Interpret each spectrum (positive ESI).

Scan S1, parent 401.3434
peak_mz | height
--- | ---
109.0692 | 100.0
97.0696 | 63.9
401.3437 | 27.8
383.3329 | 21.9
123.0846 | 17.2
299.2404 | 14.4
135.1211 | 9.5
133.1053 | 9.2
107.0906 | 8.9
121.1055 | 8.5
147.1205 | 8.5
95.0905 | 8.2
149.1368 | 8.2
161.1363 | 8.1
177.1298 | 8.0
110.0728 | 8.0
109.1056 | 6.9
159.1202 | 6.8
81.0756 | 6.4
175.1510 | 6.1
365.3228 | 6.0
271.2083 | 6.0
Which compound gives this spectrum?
Likely formula C27H44O2 ([M+H]+, ion C27H45O2+). Some main peaks are unassigned, so the spectrum may be mixed. tR 491 s.

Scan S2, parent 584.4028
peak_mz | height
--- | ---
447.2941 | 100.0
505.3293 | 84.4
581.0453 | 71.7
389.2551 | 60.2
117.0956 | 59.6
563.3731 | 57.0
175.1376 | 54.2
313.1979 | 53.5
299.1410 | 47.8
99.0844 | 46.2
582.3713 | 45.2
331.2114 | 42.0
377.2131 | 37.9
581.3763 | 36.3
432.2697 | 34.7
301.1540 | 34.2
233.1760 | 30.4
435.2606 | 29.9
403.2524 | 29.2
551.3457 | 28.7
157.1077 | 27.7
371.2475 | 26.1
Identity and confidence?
Best ion formula, uncertain: C28H58NO11+. The call may need more than this one scan. Some main peaks are unassigned, so the spectrum may be mixed. tR 549 s.

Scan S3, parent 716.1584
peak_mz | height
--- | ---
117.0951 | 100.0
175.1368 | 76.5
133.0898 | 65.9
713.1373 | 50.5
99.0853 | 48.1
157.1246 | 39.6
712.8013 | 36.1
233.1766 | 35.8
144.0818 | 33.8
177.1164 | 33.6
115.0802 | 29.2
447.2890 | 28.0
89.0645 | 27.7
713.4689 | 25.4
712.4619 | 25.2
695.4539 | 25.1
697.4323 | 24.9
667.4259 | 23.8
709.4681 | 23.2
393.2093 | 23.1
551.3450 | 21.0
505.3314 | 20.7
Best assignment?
No confident match or formula. tR 565 s.

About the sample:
Source: Mus musculus
Acquired on: impact
Extract: 50% methanol
Infection phase: post
Treatment: uninfected control
Method: LC-MS C18 positive ESI, maXis Impact
Material: feces
Health: healthy
Latitude and longitude as deposited: 32.84 N, 117.26 W
Time: day 28 post-infection
Keywords: Chagas, fecal, Trypanosoma cruzi
Accession: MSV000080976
